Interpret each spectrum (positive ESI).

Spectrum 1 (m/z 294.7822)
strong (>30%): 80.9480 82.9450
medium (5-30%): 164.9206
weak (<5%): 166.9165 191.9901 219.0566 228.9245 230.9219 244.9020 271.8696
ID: Reads as inorganic or metal-containing ion. Estimated probability 0.80. tR 43 s.

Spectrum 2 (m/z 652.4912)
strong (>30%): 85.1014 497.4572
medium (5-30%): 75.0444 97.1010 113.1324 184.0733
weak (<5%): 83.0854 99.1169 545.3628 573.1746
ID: Ion formula probably C34H71NO8P+. Class: Glycerophospholipids. Estimated probability 0.85. tR 651 s.

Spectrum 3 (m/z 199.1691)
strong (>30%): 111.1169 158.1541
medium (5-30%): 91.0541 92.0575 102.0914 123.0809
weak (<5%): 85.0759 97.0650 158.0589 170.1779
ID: Likely formula C12H22O2 ([M+H]+, ion C12H23O2+). Some main peaks are unassigned, so the spectrum may be mixed. tR 652 s.

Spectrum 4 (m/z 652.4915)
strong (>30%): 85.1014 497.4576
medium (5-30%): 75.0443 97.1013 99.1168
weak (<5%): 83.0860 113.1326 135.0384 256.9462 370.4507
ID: Ion formula probably C34H71NO8P+. Class: Glycerophospholipids. Estimated probability 0.85. tR 626 s.

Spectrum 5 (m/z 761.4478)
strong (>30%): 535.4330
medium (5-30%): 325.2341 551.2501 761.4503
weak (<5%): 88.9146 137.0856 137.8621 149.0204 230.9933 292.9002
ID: Probably SQDG 28:0, C37H70O12S, as [M+Na]+. Estimated probability 0.77. tR 660 s.

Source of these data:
Source given for the study: environmental samples
Instrument: Q Exactive
Study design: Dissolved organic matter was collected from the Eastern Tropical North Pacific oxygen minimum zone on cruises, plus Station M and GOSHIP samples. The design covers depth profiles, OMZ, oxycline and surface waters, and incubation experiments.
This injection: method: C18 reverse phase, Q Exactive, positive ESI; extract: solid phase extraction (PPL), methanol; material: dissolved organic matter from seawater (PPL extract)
Project: Lab ETNP 2017 and 2018
Repository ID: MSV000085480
